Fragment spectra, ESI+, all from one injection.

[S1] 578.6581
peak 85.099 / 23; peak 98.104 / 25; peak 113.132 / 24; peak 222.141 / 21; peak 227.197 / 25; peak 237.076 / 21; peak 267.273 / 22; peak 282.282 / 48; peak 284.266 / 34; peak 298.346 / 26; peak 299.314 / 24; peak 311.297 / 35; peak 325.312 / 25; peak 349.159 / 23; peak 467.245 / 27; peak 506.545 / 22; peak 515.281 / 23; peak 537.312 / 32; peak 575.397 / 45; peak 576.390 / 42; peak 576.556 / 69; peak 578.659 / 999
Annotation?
Best ion formula, uncertain: C40H84N+. RT 11.9 min.

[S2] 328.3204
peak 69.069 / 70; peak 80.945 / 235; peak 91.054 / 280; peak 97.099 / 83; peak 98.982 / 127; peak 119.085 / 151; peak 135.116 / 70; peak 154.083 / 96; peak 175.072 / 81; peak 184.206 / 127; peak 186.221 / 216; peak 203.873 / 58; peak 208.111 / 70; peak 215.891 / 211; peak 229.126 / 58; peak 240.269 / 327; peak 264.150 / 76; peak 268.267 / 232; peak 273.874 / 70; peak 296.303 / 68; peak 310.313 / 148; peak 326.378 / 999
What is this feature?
Ion formula C20H42NO2+; adduct and structure open. Much of the strong signal is not assigned to this ion. RT 12.6 min.

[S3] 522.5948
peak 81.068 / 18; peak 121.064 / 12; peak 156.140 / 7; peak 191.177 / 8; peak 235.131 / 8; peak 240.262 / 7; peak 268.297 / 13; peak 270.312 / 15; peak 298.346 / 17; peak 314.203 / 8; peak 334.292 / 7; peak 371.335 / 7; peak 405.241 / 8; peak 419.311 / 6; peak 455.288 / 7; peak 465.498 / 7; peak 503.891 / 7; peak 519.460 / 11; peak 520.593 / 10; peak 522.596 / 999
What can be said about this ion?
Best ion formula, uncertain: C36H76N+. RT 11.3 min.

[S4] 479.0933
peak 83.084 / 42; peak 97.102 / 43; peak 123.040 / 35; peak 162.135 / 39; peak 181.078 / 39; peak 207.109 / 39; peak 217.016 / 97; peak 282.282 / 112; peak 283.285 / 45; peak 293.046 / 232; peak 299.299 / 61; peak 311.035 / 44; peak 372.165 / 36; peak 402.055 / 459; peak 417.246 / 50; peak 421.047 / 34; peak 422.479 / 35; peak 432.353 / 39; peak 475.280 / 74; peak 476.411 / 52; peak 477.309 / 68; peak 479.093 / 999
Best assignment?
Ion formula C30H23S3+; adduct and structure open. A better scan would help confirm this. RT 11.6 min.

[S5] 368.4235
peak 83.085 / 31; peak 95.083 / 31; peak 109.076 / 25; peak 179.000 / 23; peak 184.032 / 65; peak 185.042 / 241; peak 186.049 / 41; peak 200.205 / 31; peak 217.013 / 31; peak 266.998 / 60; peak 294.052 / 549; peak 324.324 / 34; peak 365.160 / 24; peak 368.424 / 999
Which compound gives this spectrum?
Best ion formula, uncertain: C25H54N+. A better scan would help confirm this. RT 10.9 min.

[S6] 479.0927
peak 71.085 / 19; peak 83.085 / 21 C6H11+; peak 116.117 / 18; peak 153.069 / 21 C12H9+; peak 170.193 / 19; peak 184.035 / 27; peak 217.012 / 87 C12H9S2+; peak 228.238 / 18; peak 260.060 / 26; peak 281.050 / 28; peak 293.046 / 107; peak 294.051 / 98 C18H14S2+•; peak 309.129 / 29; peak 333.073 / 18; peak 370.084 / 54 C24H18S2+•; peak 372.089 / 27; peak 402.055 / 406 C24H18S3+•; peak 403.060 / 138; peak 422.465 / 46; peak 475.339 / 35; peak 477.349 / 32; peak 479.095 / 999 C30H23S3+ precursor
Best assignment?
Ion C30H23S3+, likely [M]+ of C30H23S3; structure open. A better scan would help confirm this. RT 12.5 min.
Ranked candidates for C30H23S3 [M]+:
  phenyl-bis(4-phenylsulfanylphenyl)sulfanium, c1ccc(Sc2ccc([S+](c3ccccc3)c3ccc(Sc4ccccc4)cc3)cc2)cc1: 0.37
  c1ccc(Sc2ccc(Sc3ccc([S+](c4ccccc4)c4ccccc4)cc3)cc2)cc1: 0.07
  none of these: 0.56

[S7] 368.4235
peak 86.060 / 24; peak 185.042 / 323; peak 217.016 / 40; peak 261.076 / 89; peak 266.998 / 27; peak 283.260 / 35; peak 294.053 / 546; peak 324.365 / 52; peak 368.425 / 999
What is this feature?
Best ion formula, uncertain: C25H54N+. A better scan would help confirm this. RT 11.3 min.

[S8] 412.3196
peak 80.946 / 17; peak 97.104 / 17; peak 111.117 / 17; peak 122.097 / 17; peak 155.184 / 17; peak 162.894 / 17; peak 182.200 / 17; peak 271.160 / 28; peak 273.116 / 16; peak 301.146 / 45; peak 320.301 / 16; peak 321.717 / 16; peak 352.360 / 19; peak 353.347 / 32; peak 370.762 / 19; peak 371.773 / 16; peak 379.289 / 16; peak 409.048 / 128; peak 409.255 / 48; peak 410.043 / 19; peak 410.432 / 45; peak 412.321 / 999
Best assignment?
Best ion formula, uncertain: C27H42NO2+. RT 11.8 min.

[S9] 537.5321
peak 281.295 / 148 C18H37N2+; peak 282.279 / 999 C18H36NO+; peak 283.282 / 195; peak 299.306 / 183 C18H39N2O+
What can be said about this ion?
[M+H]+ of C34H68N2O2; a weak lead is N-[2-(hexadecanoylamino)ethyl]hexadecanamide, CCCCCCCCCCCCCCCC(=O)NCCNC(=O)CCCCCCCCCCCCCCC or something close to it. Class: Fatty Acyls. RT 12.4 min.
Ranked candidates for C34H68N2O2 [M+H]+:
  N-[2-(hexadecanoylamino)ethyl]hexadecanamide, CCCCCCCCCCCCCCCC(=O)NCCNC(=O)CCCCCCCCCCCCCCC: 0.68
  none of these: 0.32

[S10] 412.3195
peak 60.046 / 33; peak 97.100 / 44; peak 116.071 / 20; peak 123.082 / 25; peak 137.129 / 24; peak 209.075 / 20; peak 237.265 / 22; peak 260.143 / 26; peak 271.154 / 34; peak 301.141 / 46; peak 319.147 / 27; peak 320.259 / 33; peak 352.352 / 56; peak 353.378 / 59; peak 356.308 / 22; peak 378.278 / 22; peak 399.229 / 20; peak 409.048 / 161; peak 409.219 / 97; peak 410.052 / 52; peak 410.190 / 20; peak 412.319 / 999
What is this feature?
Best ion formula, uncertain: C27H42NO2+. A better scan would help confirm this. RT 11.0 min.

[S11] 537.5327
peak 281.294 / 211 C18H37N2+; peak 282.279 / 999 C18H36NO+; peak 283.282 / 202; peak 299.305 / 291 C18H39N2O+; peak 300.306 / 75
What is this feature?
[M+H]+ of C34H68N2O2; a weak lead is N-[2-(hexadecanoylamino)ethyl]hexadecanamide, CCCCCCCCCCCCCCCC(=O)NCCNC(=O)CCCCCCCCCCCCCCC or something close to it. RT 12.0 min.
Ranked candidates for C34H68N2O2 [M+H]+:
  N-[2-(hexadecanoylamino)ethyl]hexadecanamide, CCCCCCCCCCCCCCCC(=O)NCCNC(=O)CCCCCCCCCCCCCCC: 0.68
  none of these: 0.32

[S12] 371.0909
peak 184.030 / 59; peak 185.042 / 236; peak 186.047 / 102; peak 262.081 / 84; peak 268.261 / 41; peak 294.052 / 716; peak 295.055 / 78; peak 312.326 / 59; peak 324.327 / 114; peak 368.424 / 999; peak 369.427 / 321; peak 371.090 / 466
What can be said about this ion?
Best ion formula, uncertain: C24H19S2+. RT 11.3 min.

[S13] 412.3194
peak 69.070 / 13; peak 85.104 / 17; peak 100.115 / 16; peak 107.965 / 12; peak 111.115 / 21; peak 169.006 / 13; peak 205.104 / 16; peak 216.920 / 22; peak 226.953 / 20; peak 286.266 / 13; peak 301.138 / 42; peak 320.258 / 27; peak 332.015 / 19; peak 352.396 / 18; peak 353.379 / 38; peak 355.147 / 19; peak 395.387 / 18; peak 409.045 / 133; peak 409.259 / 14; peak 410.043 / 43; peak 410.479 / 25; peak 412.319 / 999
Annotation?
Best ion formula, uncertain: C27H42NO2+. RT 12.5 min.

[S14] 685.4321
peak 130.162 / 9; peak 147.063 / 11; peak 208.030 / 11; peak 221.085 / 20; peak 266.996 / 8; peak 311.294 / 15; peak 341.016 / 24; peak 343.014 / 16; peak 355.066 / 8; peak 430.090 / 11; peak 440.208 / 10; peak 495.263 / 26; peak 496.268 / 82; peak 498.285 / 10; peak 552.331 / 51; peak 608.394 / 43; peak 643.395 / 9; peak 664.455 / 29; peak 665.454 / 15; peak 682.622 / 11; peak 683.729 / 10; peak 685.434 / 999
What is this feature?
[M+Na]+ of C42H63O4P, probably Tris(2,4-di-tert-butylphenyl)phosphate, CC(C)(C)c1ccc(OP(=O)(Oc2ccc(C(C)(C)C)cc2C(C)(C)C)Oc2ccc(C(C)(C)C)cc2C(C)(C)C)c(C(C)(C)C)c1. Class: Organic phosphoric acids and derivatives. Another ion of the same compound would help confirm this. RT 11.1 min.

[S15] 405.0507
peak 185.041 / 341 C12H9S+; peak 186.047 / 110; peak 216.002 / 41; peak 219.002 / 248 C12H8ClS+; peak 220.999 / 126; peak 261.072 / 86 C18H13S+; peak 283.259 / 62; peak 296.043 / 113; peak 328.013 / 999 C18H13ClS2+•; peak 330.010 / 308; peak 331.016 / 90; peak 405.053 / 853 C24H18ClS2+ precursor
What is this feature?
Ion C24H18ClS2+, likely [M]+ of C24H18ClS2; structure open. RT 11.7 min.
Ranked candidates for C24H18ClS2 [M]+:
  Clc1ccc(Sc2ccc([S+](c3ccccc3)c3ccccc3)cc2)cc1 (in silico): 0.18
  (4-chlorophenyl)-phenyl-(4-phenylsulfanylphenyl)sulfanium, Clc1ccc([S+](c2ccccc2)c2ccc(Sc3ccccc3)cc2)cc1: 0.08
  none of these: 0.74

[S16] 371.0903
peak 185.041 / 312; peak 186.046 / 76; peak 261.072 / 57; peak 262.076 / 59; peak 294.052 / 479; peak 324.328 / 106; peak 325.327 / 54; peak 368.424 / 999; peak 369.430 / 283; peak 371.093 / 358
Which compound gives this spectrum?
Best ion formula, uncertain: C24H19S2+. Much of the strong signal is not assigned to this ion. RT 12.3 min.

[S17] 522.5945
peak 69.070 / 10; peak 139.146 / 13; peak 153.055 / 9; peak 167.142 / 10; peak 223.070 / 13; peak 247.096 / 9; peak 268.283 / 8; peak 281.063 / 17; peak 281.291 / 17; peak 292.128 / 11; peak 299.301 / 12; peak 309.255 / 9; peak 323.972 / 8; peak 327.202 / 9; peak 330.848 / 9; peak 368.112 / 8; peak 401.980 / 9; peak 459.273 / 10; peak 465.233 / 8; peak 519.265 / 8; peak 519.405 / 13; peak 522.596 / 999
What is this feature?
Best ion formula, uncertain: C36H76N+. A better scan would help confirm this. RT 10.7 min.

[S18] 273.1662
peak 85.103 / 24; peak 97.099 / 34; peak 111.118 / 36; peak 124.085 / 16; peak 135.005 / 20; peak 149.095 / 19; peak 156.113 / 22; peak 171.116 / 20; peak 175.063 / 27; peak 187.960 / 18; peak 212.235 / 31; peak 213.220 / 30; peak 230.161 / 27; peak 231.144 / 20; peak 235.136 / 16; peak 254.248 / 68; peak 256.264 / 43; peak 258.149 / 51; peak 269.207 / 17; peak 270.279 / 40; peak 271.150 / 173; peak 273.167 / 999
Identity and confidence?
Precursor loses HNCO to 230.161. RT 12.4 min.

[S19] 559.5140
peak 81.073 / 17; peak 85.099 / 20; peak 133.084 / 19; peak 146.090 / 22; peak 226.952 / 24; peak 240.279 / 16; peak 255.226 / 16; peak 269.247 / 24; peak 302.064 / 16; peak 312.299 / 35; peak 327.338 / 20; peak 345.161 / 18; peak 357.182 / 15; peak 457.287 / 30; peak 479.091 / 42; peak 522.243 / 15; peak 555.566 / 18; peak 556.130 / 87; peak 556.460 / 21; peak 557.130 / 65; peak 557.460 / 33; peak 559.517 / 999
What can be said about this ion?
Best ion formula, uncertain: C34H68N2NaO2+. Another ion of the same compound would help confirm this. RT 12.5 min.

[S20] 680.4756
peak 341.014 / 59; peak 439.204 / 290 C26H32O4P+; peak 495.265 / 999 C30H40O4P+; peak 496.269 / 399; peak 497.270 / 88; peak 551.328 / 919 C34H48O4P+; peak 552.332 / 428; peak 607.389 / 878 C38H56O4P+ loss of C4H11N; peak 663.452 / 672 C42H64O4P+ loss of NH3; peak 665.464 / 44; peak 677.480 / 43
What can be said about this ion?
Tentatively Tris(2,4-di-tert-butylphenyl)phosphate, CC(C)(C)c1ccc(OP(=O)(Oc2ccc(C(C)(C)C)cc2C(C)(C)C)Oc2ccc(C(C)(C)C)cc2C(C)(C)C)c(C(C)(C)C)c1 (C42H63O4P, [M+NH4]+). Class: Organic phosphoric acids and derivatives. RT 11.2 min.
Ranked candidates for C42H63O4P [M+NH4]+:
  Tris(2,4-di-tert-butylphenyl)phosphate, CC(C)(C)c1ccc(OP(=O)(Oc2ccc(C(C)(C)C)cc2C(C)(C)C)Oc2ccc(C(C)(C)C)cc2C(C)(C)C)c(C(C)(C)C)c1: 0.69
  tris(3,5-ditert-butylphenyl) phosphate, CC(C)(C)c1cc(OP(=O)(Oc2cc(C(C)(C)C)cc(C(C)(C)C)c2)Oc2cc(C(C)(C)C)cc(C(C)(C)C)c2)cc(C(C)(C)C)c1: 0.04
  none of these: 0.27

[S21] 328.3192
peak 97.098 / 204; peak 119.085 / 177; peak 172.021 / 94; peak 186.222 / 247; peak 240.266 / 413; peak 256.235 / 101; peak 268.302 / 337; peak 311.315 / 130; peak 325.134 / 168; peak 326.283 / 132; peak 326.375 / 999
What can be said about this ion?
Best ion formula, uncertain: C20H42NO2+. A better scan would help confirm this. Much of the strong signal is not assigned to this ion. RT 11.9 min.

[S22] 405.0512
peak 185.042 / 372 C12H9S+; peak 219.003 / 284 C12H8ClS+; peak 220.999 / 101; peak 250.973 / 60 C12H8ClS2+; peak 261.073 / 83 C18H13S+; peak 283.263 / 57; peak 296.043 / 68; peak 298.040 / 49; peak 328.014 / 999 C18H13ClS2+•; peak 330.010 / 346; peak 331.014 / 63; peak 405.053 / 810 C24H18ClS2+ precursor
What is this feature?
Ion C24H18ClS2+, likely [M]+ of C24H18ClS2; structure open. RT 11.0 min.
Ranked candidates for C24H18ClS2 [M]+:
  Clc1ccc(Sc2ccc([S+](c3ccccc3)c3ccccc3)cc2)cc1 (in silico): 0.18
  (4-chlorophenyl)-phenyl-(4-phenylsulfanylphenyl)sulfanium, Clc1ccc([S+](c2ccccc2)c2ccc(Sc3ccccc3)cc2)cc1: 0.08
  none of these: 0.74

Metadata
MS platform: impact
Run type: standard
Study: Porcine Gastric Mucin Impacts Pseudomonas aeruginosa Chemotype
